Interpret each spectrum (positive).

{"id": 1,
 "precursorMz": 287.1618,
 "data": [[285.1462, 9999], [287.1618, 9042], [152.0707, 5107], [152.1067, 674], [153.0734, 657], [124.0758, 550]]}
By mass alone: 152.1067 C9H14NO+, 152.0707 C8H10NO2+, 124.0758 C7H10NO+. No formula scored well. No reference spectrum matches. RT = 10.5 min

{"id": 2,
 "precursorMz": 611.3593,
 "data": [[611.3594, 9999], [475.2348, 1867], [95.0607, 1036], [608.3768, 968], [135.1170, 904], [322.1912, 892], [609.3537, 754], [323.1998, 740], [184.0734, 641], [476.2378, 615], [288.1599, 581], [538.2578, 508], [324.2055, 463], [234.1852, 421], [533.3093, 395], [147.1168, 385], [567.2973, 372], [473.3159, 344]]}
By mass alone: 147.1168 C11H15+, 95.0607 C5H7N2+. No formula scored well. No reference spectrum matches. RT = 10.6 min

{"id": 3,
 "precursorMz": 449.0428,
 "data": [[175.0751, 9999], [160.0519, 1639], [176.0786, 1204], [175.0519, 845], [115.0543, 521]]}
By mass alone: 115.0543 C9H7+. Candidate ion formulas, none certain: C11H18N2O15P+, score 0.26; C16H14N2NaO12+, score 0.12. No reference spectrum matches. RT = 11.0 min

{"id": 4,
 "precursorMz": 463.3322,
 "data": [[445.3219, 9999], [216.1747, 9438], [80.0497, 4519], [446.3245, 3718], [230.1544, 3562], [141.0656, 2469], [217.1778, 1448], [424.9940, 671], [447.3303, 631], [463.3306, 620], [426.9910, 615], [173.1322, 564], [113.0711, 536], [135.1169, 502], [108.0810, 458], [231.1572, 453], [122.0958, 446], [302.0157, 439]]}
Ion C30H43N2O2+, likely [M+H]+ of C30H42N2O2; structure open. (p = 0.76). RT = 11.1 min.
Annotated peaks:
  80.0497: C5H6N+
  108.0810: C7H10N+
  113.0711: C5H9N2O+
  122.0958: C8H12N+
  141.0656: C6H9N2O2+
  173.1322: C13H17+
  216.1747: C15H22N+
  230.1544: C15H20NO+
  445.3219: C30H41N2O+ (loss of H2O)
  463.3306: C30H43N2O2+ precursor
Candidates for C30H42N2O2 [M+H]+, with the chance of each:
  O=Cc1ccc(C(C2CCCC2)C2CC(C3CCC4CCC5(CCCC5)C4N3)C3(O)CN23)cc1: 0.10
  other: 0.90

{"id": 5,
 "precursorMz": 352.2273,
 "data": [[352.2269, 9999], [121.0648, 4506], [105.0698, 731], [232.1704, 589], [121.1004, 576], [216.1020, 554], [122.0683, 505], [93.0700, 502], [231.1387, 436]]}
Ion C23H30NO2+, likely [M+H]+ of C23H29NO2; structure open. (p = 0.76). RT = 11.1 min.
Annotated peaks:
  93.0700: C7H9+
  105.0698: C8H9+
  121.0648: C8H9O+
  216.1020: C13H14NO2+
  231.1387: C15H19O2+
  232.1704: C15H22NO+
  352.2269: C23H30NO2+ precursor

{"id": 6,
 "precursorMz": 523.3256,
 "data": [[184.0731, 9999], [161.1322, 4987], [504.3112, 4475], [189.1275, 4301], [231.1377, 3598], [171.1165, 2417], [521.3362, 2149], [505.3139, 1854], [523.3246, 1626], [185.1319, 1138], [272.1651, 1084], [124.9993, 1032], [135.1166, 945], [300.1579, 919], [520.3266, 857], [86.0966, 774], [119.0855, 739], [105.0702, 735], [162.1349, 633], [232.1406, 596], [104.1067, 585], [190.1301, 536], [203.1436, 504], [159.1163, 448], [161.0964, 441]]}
By mass alone: 171.1165 C13H15+, 161.1322 C12H17+, 119.0855 C9H11+, 105.0702 C8H9+, 104.1067 C5H14NO+, 86.0966 C5H12N+. No formula scored well. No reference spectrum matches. RT = 11.2 min

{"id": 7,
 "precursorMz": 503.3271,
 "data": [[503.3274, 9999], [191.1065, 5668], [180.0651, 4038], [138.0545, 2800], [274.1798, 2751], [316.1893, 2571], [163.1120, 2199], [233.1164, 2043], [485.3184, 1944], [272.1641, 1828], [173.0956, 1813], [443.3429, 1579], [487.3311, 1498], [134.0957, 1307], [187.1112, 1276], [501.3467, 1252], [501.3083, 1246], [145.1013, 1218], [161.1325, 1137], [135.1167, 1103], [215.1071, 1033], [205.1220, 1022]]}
Losses from the precursor: H2O to 485.3184. By mass alone: 163.1120 C11H15O+, 161.1325 C12H17+, 145.1013 C11H13+, 134.0957 C9H12N+. Candidate ion formulas, none certain: C32H43N2O3+, score 0.35. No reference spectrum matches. RT = 11.5 min

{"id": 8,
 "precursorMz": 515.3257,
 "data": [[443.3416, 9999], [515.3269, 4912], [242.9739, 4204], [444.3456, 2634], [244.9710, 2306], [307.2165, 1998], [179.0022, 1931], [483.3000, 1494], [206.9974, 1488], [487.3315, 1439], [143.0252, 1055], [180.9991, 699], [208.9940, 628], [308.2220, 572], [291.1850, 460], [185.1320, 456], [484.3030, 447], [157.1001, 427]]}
Losses from the precursor: CO to 487.3315, CH4O to 483.3000. No formula scored well. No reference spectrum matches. RT = 12.0 min

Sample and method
Species: Dysidea (sponge)
Sample metadata: material: frozen sponge tissue; setting: Solomon Islands; method: C18 reversed phase, positive ESI, Bruker ImpactII Qq-TOF; extract: dichloromethane-methanol (1:1)
Study: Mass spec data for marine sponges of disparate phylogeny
